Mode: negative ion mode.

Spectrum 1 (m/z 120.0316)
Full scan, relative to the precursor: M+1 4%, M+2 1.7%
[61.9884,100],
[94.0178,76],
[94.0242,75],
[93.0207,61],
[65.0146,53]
Tentative composition C4H2N5-. Much of the strong signal is not assigned to this ion. tR 82 s. CE 40.

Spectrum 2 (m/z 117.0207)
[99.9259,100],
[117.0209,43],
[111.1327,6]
Tentative composition C5HN4-. Another ion of the same compound would help confirm this. The spectrum may be mixed. tR 81 s. CE 40.

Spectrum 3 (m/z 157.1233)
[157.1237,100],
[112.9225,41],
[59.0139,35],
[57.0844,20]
C9H17O2-; most likely C9H18O2 as [M-H]-. No structure assigned. The spectrum may be mixed. tR 95 s. CE 40.

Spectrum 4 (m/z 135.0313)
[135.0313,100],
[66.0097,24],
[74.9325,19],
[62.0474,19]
Tentative composition C5H3N4O-. The spectrum may be mixed. tR 68 s. CE 10.

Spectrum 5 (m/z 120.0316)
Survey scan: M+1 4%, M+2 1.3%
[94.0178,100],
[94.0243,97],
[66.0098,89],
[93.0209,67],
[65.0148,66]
C4H2N5-; most likely C4H3N5 as [M-H]-. No structure assigned. tR 71 s. CE 40.
Fragment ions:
- m/z 65.0148 C3HN2- (CHN3 lost)

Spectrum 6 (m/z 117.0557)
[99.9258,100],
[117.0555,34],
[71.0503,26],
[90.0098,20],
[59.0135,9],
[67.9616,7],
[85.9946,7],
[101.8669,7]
Fragments with one fitting formula: 71.0503 C4H7O-, 59.0135 C2H3O2-. The spectrum may be mixed. tR 96 s. CE 40.

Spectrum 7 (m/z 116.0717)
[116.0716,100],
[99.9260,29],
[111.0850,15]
The ion is C5H10NO2-. This scan alone may not settle the call. The spectrum may be mixed. tR 89 s. CE 30.

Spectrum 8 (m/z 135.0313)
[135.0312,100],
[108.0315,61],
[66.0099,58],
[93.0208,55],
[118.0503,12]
The ion is C5H3N4O-. The spectrum may be mixed. tR 96 s. CE 10.

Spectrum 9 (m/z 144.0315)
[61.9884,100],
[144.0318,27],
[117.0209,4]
Tentative composition C6H2N5-. Much of the strong signal is not assigned to this ion. The spectrum may be mixed. tR 93 s. CE 40.

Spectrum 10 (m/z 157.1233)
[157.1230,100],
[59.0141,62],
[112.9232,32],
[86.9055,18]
C9H17O2-; most likely C9H18O2 as [M-H]-. No structure assigned. The spectrum may be mixed. tR 77 s. CE 40.
Possible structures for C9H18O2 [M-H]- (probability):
- 25% Heptyl acetate, CCCCCCCOC(C)=O
- 75% something else
Fragment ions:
- m/z 157.1230 C9H17O2- (precursor)
- m/z 59.0141 C2H3O2- (C7H14 lost)

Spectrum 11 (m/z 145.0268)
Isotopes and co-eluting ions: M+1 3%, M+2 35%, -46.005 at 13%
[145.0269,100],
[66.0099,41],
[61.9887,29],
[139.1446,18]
Tentative composition C5HN6-. This scan alone may not settle the call. tR 92 s. CE 40.

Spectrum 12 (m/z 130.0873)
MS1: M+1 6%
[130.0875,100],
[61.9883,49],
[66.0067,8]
The ion is C6H12NO2-. This scan alone may not settle the call. tR 78 s. CE 20.

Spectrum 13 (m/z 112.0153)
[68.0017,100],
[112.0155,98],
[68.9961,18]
C3H2N3O2-; most likely C3H3N3O2 as [M-H]-. No structure assigned. The spectrum may be mixed. tR 71 s. CE 40.
Fragment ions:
- m/z 112.0155 C3H2N3O2- (precursor)
- m/z 68.0017 C2N2O-•

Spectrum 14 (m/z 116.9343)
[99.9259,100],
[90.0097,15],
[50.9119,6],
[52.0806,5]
Likely inorganic or metal-containing ion. The spectrum may be mixed. tR 68 s. CE 40.

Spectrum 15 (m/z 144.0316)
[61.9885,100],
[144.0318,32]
Tentative composition C6H2N5-. Much of the strong signal is not assigned to this ion. The spectrum may be mixed. tR 71 s. CE 40.

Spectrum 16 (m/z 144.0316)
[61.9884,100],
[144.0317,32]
Tentative composition C6H2N5-. Much of the strong signal is not assigned to this ion. The spectrum may be mixed. tR 76 s. CE 40.

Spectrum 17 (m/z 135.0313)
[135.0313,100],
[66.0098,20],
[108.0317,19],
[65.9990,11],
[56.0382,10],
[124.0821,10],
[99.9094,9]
Tentative composition C5H3N4O-. The spectrum may be mixed. tR 90 s. CE 10.

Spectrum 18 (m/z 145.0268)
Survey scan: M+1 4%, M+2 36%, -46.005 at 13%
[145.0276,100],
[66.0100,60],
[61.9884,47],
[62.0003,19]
The ion is C5HN6-. This scan alone may not settle the call. tR 81 s. CE 40.

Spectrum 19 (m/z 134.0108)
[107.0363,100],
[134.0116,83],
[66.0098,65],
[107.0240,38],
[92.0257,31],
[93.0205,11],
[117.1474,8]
No annotation. The spectrum may be mixed. tR 91 s. CE 40.

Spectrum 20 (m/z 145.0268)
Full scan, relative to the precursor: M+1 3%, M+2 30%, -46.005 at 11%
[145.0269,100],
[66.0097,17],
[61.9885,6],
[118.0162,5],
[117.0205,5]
The ion is C5HN6-. tR 70 s. CE 40.

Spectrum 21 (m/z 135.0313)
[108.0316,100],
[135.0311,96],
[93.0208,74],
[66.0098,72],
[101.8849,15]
The ion is C5H3N4O-. The spectrum may be mixed. tR 74 s. CE 10.

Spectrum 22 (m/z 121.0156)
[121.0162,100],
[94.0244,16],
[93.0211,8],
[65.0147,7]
Tentative composition C4HN4O-. The spectrum may be mixed. tR 92 s. CE 40.

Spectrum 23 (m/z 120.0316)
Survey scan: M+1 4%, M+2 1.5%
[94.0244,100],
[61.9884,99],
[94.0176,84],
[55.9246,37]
Tentative composition C4H2N5-. This scan alone may not settle the call. Much of the strong signal is not assigned to this ion. tR 93 s. CE 40.

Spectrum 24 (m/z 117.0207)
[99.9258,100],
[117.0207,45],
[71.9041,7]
Tentative composition C5HN4-. Another ion of the same compound would help confirm this. The spectrum may be mixed. tR 91 s. CE 40.

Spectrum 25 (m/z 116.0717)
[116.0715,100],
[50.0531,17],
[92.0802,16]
Tentative composition C5H10NO2-. This scan alone may not settle the call. The spectrum may be mixed. tR 78 s. CE 30.

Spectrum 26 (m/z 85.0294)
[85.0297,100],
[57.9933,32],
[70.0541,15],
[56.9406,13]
The ion is C4H5O2-. Another ion of the same compound would help confirm this. The spectrum may be mixed. tR 83 s. CE 10.

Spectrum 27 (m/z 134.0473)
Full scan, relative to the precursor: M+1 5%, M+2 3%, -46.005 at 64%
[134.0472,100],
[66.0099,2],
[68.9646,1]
The ion is C5H4N5-. This scan alone may not settle the call. tR 69 s. CE 10.

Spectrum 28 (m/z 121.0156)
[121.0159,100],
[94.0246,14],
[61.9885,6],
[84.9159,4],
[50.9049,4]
Tentative composition C4HN4O-. This scan alone may not settle the call. The spectrum may be mixed. tR 76 s. CE 40.

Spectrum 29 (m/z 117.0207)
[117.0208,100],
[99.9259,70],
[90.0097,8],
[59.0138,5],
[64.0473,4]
The ion is C5HN4-. Another ion of the same compound would help confirm this. The spectrum may be mixed. tR 75 s. CE 40.

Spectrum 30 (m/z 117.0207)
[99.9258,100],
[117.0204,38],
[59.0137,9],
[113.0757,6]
Likely inorganic or metal-containing ion. This scan alone may not settle the call. The spectrum may be mixed. tR 70 s. CE 40.

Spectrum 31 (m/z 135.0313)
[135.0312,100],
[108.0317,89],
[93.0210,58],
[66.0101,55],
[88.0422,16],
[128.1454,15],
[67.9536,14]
The ion is C5H3N4O-. The spectrum may be mixed. tR 79 s. CE 10.

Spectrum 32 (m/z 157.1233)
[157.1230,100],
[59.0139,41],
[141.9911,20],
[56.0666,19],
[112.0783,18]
C9H17O2-; most likely C9H18O2 as [M-H]-. No structure assigned. The spectrum may be mixed. tR 71 s. CE 40.

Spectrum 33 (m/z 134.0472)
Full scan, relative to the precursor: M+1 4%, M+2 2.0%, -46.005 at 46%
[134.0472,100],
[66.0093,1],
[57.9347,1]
The ion is C5H4N5-. This scan alone may not settle the call. tR 75 s. CE 10.

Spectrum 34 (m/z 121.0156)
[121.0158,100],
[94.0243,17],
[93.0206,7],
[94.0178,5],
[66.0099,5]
Tentative composition C4HN4O-. The spectrum may be mixed. tR 81 s. CE 40.

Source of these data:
Mass spectrometer: Thermo Orbitrap Exploris 120
Run type: pooled QC
Method: QC scan range m/z 70-160
Run details: material: Colon; chromatography: HILIC; Atlantis Premier BEH Z-HILIC Column (2.1 × 100 mm, 1.7 μm)
Project: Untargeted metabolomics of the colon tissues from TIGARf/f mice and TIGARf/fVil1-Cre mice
